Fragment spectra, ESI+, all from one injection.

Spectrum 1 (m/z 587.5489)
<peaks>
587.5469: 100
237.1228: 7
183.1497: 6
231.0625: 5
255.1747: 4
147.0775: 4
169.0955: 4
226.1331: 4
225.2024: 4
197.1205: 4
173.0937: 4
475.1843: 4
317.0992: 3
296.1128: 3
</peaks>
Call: Composition C36H72N2NaO2+; not identified further. This ion alone may not settle the call. RT 9.3 min.

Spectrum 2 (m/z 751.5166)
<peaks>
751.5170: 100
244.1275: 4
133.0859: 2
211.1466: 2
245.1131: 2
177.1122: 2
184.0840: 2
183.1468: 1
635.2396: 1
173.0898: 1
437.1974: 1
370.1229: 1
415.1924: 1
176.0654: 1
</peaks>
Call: Ion formula probably C37H76NaO13+. This ion alone may not settle the call. RT 9.3 min.

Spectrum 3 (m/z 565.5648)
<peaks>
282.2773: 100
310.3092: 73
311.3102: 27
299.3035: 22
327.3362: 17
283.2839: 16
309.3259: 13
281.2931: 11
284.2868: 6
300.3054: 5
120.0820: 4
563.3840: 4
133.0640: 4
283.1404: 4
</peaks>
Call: Composition C36H73N2O2+; not identified further. This scan alone may not settle the call. RT 9.3 min.

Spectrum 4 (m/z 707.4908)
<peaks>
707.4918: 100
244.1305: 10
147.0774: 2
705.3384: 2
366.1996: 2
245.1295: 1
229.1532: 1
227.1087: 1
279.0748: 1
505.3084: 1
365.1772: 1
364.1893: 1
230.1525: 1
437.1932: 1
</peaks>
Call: Ion formula probably C35H72NaO12+. This ion alone may not settle the call. RT 9.3 min.
Peak formulas, by exact mass: 365.1772 C14H30NaO9+; 707.4918 precursor

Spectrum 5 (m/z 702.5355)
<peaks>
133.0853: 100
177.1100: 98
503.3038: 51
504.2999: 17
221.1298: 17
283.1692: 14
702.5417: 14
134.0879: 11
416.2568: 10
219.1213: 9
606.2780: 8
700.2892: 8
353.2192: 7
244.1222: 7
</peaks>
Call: Ion formula probably C35H76NO12+. RT 9.4 min.
Peak formulas, by exact mass: 133.0853 C6H13O3+; 283.1692 C19H23O2+; 503.3038 C22H47O12+; 504.2999 C21H46NO12+; 702.5417 precursor
Possible structures for C35H72O12 [M+NH4]+ (probability): CCCCCCCCCCCCCOCCOCCOCCOCCOCCOCCOCCOCCOCCOCCOCCO 10%; something else 90%

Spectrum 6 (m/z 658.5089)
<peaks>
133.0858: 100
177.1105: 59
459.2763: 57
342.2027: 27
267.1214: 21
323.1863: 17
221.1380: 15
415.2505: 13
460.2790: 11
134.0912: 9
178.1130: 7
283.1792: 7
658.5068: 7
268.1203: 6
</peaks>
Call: Ion formula probably C33H72NO11+. This scan alone may not settle the call. RT 9.4 min.
Peak formulas, by exact mass: 133.0858 C6H13O3+; 221.1380 C10H21O5+; 267.1214 C14H19O5+; 323.1863 C18H27O5+; 342.2027 C18H30O6+•; 658.5068 precursor
Possible structures for C33H68O11 [M+NH4]+ (probability): C13-Alcohol-10-ethoxylate, CCCCCCCCCCCCCOCCOCCOCCOCCOCCOCCOCCOCCOCCOCCO 19%; something else 81%

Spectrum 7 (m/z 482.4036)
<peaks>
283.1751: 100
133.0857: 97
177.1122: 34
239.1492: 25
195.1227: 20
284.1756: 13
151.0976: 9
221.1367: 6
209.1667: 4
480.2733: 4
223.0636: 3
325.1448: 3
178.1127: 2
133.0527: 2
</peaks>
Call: C25H56NO7+; most likely C25H52O7 as [M+NH4]+. No structure assigned. RT 9.5 min.
Peak formulas, by exact mass: 195.1227 C8H19O5+; 239.1492 C10H23O6+; 283.1751 C12H27O7+
Possible structures for C25H52O7 [M+NH4]+ (probability): CCCCCCCCCCCCCOCCOCCOCCOCCOCCOCCO 24%; CCCCCCCCCCCC(C)OCCOCCOCCOCCOCCOCCO (in silico) 8%; something else 68%

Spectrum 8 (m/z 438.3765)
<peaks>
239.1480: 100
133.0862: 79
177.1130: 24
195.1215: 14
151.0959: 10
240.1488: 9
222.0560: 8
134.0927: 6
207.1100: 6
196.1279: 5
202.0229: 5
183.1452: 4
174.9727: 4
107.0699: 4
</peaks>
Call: C23H52NO6+; most likely C23H48O6 as [M+NH4]+. No structure assigned. Likely class: Organooxygen compounds. This scan alone may not settle the call. RT 9.5 min.
Peak formulas, by exact mass: 151.0959 C6H15O4+; 195.1215 C8H19O5+; 239.1480 C10H23O6+
Possible structures for C23H48O6 [M+NH4]+ (probability): CCCCCCCCCCCC(C)OCCOCCOCCOCCOCCO (in silico) 13%; 2-[2-[2-[2-(2-tridecoxyethoxy)ethoxy]ethoxy]ethoxy]ethanol, CCCCCCCCCCCCCOCCOCCOCCOCCOCCO 9%; something else 78%

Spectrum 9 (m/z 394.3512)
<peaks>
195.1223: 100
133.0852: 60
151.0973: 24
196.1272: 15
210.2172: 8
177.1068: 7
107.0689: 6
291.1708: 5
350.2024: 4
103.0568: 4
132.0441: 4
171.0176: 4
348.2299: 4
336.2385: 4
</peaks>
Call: Ion formula probably C21H48NO5+. This scan alone may not settle the call. RT 9.5 min.
Peak formulas, by exact mass: 151.0973 C6H15O4+; 195.1223 C8H19O5+
Possible structures for C21H44O5 [M+NH4]+ (probability): 2-[2-[2-(2-tridecoxyethoxy)ethoxy]ethoxy]ethanol, CCCCCCCCCCCCCOCCOCCOCCOCCO 26%; something else 74%

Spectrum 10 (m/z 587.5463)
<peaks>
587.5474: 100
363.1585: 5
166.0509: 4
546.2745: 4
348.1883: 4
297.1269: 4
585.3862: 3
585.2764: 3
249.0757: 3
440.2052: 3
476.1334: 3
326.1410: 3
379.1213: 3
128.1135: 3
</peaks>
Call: Composition C36H72N2NaO2+; not identified further. This ion alone may not settle the call. RT 9.7 min.

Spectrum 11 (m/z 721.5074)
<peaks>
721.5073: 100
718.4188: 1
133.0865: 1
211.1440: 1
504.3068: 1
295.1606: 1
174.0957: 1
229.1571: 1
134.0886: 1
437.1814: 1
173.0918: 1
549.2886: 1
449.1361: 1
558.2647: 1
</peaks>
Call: Ion formula probably C36H74NaO12+. This ion alone may not settle the call. RT 9.7 min.

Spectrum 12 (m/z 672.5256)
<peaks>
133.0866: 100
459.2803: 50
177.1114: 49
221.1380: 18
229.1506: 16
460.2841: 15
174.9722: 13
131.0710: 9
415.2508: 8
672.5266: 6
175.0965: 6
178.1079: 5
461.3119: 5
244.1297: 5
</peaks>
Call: Ion formula probably C34H74NO11+. This scan alone may not settle the call. RT 9.7 min.
Peak formulas, by exact mass: 131.0710 C6H11O3+; 133.0866 C6H13O3+; 174.9722 CH3O10+; 175.0965 C8H15O4+; 177.1114 C8H17O4+; 178.1079 C7H16NO4+; 221.1380 C10H21O5+; 459.2803 C20H43O11+; 672.5266 precursor
Possible structures for C34H70O11 [M+NH4]+ (probability): CCCCCCCCCCCCCCOCCOCCOCCOCCOCCOCCOCCOCCOCCOCCO 13%; something else 87%

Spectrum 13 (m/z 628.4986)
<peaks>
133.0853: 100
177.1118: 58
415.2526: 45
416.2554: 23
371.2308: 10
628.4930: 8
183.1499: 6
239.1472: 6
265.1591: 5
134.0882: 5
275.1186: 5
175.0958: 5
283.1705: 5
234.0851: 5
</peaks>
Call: C32H70NO10+; most likely C32H66O10 as [M+NH4]+. No structure assigned. RT 9.8 min.
Peak formulas, by exact mass: 133.0853 C6H13O3+; 175.0958 C8H15O4+; 177.1118 C8H17O4+; 265.1591 C19H21O+; 415.2526 C18H39O10+; 628.4930 precursor
Possible structures for C32H66O10 [M+NH4]+ (probability): CCCCCCCCCCCCCCOCCOCCOCCOCCOCCOCCOCCOCCOCCO 51%; something else 49%

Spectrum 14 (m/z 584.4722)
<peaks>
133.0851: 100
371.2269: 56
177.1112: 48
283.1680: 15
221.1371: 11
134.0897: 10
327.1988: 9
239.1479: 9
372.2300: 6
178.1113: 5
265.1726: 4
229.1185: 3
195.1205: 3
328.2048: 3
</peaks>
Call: Ion formula probably C30H66NO9+. RT 9.8 min.
Peak formulas, by exact mass: 133.0851 C6H13O3+; 177.1112 C8H17O4+; 221.1371 C10H21O5+; 239.1479 C10H23O6+; 371.2269 C16H35O9+
Possible structures for C30H62O9 [M+NH4]+ (probability): CCCCCCCCCCCCCCOCCOCCOCCOCCOCCOCCOCCOCCO 47%; something else 53%

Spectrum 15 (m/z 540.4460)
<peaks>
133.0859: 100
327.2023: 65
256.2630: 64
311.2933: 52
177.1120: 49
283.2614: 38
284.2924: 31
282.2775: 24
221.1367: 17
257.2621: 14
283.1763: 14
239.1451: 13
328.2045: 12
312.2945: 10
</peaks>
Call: Ion formula probably C28H62NO8+. RT 9.8 min.
Peak formulas, by exact mass: 256.2630 C16H34NO+; 282.2775 C18H36NO+; 327.2023 C14H31O8+

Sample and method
Sample origin: Cutibacterium acnes
MS platform: maXis
This injection: material: culture supernatant XAD16 extract; medium: BHI liquid medium; treatment: monoculture; strain: KPA171202; setting: anaerobic culture; method: C18 reversed phase, ESI positive, maXis Q-TOF
Title: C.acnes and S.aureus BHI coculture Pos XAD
